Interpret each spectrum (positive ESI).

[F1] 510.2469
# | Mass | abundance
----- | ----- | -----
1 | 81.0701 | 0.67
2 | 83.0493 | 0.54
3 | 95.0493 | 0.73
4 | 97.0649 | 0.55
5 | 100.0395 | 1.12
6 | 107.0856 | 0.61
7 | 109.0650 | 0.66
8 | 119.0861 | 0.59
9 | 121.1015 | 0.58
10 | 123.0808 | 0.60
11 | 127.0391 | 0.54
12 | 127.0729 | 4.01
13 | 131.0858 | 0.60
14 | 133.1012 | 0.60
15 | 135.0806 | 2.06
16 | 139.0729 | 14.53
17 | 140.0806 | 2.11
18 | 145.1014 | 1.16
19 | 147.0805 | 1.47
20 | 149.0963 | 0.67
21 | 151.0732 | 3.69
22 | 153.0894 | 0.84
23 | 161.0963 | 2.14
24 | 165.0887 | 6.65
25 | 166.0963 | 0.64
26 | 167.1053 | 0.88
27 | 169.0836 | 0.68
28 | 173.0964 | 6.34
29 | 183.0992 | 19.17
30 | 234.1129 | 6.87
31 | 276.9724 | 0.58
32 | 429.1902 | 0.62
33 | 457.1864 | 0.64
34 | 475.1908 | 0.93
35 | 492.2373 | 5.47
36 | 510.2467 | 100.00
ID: Ion formula probably C25H32N7O5+. (p = 0.58). RT = 399 s.
Possible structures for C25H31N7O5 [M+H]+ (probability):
- 0.19 CC(C)(c1ccc(OCC(O)CNc2nc(N)nc(N)n2)cc1)c1ccc(OCC2CNC(=O)O2)cc1 (in silico)
- 0.81 not listed
Peak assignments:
- 510.2467 precursor
- 492.2373 C25H30N7O4+
- 234.1129 C13H16NO3+
- 183.0992 C6H11N6O+
- 173.0964 C12H13O+
- 165.0887 C6H9N6+
- 161.0963 C11H13O+
- 147.0805 C10H11O+
- 145.1014 C11H13+
- 135.0806 C9H11O+
- 100.0395 C4H6NO2+

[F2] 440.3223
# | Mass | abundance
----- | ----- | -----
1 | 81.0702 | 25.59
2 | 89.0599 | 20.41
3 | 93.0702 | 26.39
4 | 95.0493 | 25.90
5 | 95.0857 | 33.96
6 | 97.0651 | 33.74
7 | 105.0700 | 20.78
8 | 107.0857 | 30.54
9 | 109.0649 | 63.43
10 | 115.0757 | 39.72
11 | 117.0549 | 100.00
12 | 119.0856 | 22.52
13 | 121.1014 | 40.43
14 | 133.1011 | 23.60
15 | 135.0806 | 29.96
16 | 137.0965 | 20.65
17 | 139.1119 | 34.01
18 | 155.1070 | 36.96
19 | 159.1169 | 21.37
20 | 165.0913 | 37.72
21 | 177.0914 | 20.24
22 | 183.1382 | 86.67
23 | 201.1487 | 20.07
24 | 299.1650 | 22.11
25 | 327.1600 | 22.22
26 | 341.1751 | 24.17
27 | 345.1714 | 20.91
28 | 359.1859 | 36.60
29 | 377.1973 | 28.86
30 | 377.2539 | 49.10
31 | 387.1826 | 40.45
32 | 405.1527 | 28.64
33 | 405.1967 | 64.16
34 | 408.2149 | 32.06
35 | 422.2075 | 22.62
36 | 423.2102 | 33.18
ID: Likely formula C21H42O8 ([M+NH4]+, ion C21H46NO8+). A better scan would help confirm this. (p = 0.82). RT = 405 s.
Peak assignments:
- 377.2539 C19H37O7+
- 201.1487 C11H21O3+
- 183.1382 C11H19O2+
- 177.0914 C11H13O2+
- 165.0913 C10H13O2+
- 159.1169 C12H15+
- 155.1070 C9H15O2+
- 139.1119 C9H15O+
- 137.0965 C9H13O+
- 135.0806 C9H11O+
- 133.1011 C10H13+
- 121.1014 C9H13+
- 119.0856 C9H11+
- 117.0549 C5H9O3+
- 115.0757 C6H11O2+
- 109.0649 C7H9O+
- 107.0857 C8H11+
- 105.0700 C8H9+
- 97.0651 C6H9O+
- 95.0857 C7H11+
- 95.0493 C6H7O+
- 93.0702 C7H9+
- 89.0599 C4H9O2+
- 81.0702 C6H9+

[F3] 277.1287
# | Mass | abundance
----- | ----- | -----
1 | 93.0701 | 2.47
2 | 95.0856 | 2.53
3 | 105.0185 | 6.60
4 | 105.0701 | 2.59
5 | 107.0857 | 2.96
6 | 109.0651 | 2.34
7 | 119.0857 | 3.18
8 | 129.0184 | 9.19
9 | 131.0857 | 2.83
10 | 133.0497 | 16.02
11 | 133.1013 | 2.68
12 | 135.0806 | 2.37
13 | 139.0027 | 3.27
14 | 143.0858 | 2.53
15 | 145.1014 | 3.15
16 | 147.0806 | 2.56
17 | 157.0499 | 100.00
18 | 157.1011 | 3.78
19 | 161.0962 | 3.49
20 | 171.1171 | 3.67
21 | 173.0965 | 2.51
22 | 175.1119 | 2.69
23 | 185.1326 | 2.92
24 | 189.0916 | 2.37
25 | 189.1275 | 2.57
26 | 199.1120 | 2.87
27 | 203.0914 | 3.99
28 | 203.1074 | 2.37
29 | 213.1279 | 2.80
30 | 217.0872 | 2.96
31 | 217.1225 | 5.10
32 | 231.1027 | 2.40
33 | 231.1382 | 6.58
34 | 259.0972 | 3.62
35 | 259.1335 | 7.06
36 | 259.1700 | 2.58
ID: Tentatively Triethyl citrate, CCOC(=O)CC(O)(CC(=O)OCC)C(=O)OCC (C12H20O7, [M+H]+). (p = 0.62). RT = 410 s.
Possible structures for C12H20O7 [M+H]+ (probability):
- 0.62 Triethyl citrate, CCOC(=O)CC(O)(CC(=O)OCC)C(=O)OCC
- 0.38 not listed
Peak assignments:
- 157.0499 C7H9O4+
- 133.0497 C5H9O4+
- 129.0184 C5H5O4+
- 105.0185 C3H5O4+

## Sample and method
Source given for the study: environmental samples
Instrument: Q Exactive
Material: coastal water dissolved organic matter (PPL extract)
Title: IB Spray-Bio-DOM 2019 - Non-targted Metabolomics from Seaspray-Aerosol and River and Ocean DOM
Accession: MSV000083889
